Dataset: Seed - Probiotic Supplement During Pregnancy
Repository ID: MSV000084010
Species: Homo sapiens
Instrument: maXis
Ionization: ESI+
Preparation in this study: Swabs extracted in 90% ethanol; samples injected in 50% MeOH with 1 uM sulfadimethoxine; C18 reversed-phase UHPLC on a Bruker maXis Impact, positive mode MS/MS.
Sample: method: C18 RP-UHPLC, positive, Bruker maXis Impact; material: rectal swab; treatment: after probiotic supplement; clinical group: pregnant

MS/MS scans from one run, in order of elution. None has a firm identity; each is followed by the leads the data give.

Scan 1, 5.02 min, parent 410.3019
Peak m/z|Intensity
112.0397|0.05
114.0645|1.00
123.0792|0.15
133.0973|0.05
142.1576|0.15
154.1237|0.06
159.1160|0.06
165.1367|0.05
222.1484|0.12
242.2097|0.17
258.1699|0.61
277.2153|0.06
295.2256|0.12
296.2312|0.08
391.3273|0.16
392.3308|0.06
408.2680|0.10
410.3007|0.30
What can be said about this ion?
Low-mass fragments fit 142.1576 C9H20N+, 114.0645 C4H8N3O+. Ranked ion formulas (unconfirmed): C22H40N3O4+, score 0.22. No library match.

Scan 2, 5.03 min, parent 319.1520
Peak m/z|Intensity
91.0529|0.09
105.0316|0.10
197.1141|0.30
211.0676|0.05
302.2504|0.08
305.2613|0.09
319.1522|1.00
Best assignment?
Ion formula C16H24NaO5+; adduct and structure open. This scan alone may not settle the call. (p = 0.92).
Annotated peaks: 319.1522 = C16H24NaO5+ (precursor); 197.1141 = C9H18NaO3+; 105.0316 = C5H6NaO+

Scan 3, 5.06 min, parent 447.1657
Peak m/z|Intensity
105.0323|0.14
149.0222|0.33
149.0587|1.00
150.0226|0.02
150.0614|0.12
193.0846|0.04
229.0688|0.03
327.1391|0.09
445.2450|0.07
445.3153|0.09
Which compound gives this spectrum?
Best ion formula, uncertain: C23H27O9+. Likely class: Benzene and substituted derivatives. (p = 0.90).
Structure candidates for C23H26O9 [M+H]+, most likely first: O=C(OCCOCCOCCOCCOC(=O)c1ccccc1C(=O)O)c1ccccc1 (in silico): 13%; O=C(OCCOCCOC(=O)c1ccccc1C(=O)OCCOCCO)c1ccccc1 (in silico): 6%; none of these: 81%
Annotated peaks: 149.0587 = C9H9O2+; 149.0222 = C8H5O3+; 105.0323 = C7H5O+

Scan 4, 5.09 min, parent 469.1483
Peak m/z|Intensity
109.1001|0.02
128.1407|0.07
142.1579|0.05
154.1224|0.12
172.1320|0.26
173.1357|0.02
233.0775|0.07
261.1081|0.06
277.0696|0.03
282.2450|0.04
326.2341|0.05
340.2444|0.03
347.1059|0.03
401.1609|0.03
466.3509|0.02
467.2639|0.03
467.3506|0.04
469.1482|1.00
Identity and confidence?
Best ion formula, uncertain: C23H26NaO9+. This ion alone may not settle the call.

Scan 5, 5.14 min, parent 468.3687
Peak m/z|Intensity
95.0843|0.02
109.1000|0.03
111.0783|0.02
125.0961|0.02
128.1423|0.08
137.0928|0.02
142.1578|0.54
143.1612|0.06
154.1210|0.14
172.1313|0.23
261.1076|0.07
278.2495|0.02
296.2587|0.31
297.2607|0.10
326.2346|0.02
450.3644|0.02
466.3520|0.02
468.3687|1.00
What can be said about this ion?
Low-mass fragments fit 142.1578 C9H20N+, 128.1423 C8H18N+. No formula scored well. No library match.

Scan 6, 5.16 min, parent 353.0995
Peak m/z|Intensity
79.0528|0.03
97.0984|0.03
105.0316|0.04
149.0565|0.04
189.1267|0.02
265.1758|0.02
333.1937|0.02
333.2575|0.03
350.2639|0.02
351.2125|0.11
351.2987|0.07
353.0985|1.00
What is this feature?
Best ion formula, uncertain: C18H18NaO6+. This scan alone may not settle the call.

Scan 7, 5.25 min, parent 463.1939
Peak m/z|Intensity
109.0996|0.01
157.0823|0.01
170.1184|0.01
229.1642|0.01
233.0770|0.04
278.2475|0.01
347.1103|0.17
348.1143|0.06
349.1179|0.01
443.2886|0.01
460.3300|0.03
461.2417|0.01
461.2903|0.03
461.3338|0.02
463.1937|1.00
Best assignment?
Ion C22H32NaO9+, likely [M+Na]+ of C22H32O9; structure open. This scan alone may not settle the call. (p = 0.82).
Annotated peaks: 463.1937 = C22H32NaO9+ (precursor); 347.1103 = C16H20NaO7+; 233.0770 = C11H14NaO4+; 157.0823 = C6H14NaO3+

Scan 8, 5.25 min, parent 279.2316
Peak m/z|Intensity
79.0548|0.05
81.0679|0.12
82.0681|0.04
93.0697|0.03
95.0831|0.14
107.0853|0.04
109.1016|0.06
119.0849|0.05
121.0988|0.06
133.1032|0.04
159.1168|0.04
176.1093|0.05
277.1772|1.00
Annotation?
Best ion formula, uncertain: C18H31O2+. This scan alone may not settle the call. Some main peaks are unassigned, so the spectrum may be mixed.

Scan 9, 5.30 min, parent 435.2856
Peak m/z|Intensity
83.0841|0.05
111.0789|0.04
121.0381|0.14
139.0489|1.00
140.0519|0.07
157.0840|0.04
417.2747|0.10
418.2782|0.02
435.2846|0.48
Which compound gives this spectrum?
Ion C24H39N2O5+, likely [M+H]+ of C24H38N2O5; structure open. (p = 0.71).
Annotated peaks: 435.2846 = C24H39N2O5+ (precursor); 417.2747 = C24H37N2O4+ loss of H2O; 139.0489 = C6H7N2O2+; 121.0381 = C6H5N2O+; 111.0789 = C7H11O+; 83.0841 = C6H11+

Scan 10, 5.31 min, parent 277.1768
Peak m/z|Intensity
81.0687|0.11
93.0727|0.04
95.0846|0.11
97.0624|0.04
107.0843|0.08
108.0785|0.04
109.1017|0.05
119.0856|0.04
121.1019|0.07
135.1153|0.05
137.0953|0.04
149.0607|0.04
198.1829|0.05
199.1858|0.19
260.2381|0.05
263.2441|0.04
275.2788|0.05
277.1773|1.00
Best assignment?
Best ion formula, uncertain: C15H26NaO3+. This scan alone may not settle the call. (p = 0.71).
Structure candidates for C15H26O3 [M+Na]+, most likely first: 15-hydroxyculmorin, CC1(CO)CCCC2(C)C3C(O)CC2(C)C(O)C31: 7%; 5-hydroxyculmorin, CC1(C)C(O)CCC2(C)C3C(O)CC2(C)C(O)C31: 3%; none of these: 90%
Annotated peaks: 277.1773 = C15H26NaO3+ (precursor); 121.1019 = C9H13+; 119.0856 = C9H11+; 109.1017 = C8H13+; 97.0624 = C4H10NaO+

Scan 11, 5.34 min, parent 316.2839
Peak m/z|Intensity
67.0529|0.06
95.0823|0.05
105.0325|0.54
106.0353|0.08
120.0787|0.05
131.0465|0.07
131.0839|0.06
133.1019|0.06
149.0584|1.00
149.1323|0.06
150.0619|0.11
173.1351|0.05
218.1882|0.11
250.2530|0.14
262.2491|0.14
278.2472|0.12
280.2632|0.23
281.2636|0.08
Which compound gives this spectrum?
Ion formula C18H38NO3+; adduct and structure open. This scan alone may not settle the call.

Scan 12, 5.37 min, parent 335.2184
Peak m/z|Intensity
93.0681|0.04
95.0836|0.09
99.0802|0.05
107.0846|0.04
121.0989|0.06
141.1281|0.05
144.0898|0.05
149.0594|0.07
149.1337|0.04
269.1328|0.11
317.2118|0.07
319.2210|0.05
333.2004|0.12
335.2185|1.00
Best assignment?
Best ion formula, uncertain: C20H31O4+. This scan alone may not settle the call.

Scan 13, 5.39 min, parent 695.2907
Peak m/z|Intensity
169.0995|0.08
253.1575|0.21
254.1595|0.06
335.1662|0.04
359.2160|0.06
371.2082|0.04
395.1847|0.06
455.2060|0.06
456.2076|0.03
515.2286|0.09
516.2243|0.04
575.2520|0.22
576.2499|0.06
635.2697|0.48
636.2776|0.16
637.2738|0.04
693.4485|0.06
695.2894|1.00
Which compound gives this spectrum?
Losses from the precursor: C2H4O2 to 635.2697, C6H12O6 to 515.2286. No formula scored well. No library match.

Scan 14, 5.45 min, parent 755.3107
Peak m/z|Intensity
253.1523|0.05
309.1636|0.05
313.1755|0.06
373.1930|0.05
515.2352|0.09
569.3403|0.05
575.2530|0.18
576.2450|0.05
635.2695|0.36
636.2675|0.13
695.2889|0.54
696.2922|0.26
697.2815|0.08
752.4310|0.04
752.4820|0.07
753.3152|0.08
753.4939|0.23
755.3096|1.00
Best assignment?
Best ion formula, uncertain: C34H52NaO17+. (p = 0.66).
Annotated peaks: 755.3096 = C34H52NaO17+ (precursor); 695.2889 = C32H48NaO15+ loss of C2H4O2; 313.1755 = C18H26NaO3+

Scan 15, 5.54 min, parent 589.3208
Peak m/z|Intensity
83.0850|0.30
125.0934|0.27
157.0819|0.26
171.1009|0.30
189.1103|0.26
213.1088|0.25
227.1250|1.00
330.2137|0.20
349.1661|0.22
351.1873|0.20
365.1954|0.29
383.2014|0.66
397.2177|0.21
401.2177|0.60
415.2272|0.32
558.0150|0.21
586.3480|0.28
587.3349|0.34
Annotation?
Ion formula C29H49O12+; adduct and structure open. This scan alone may not settle the call.
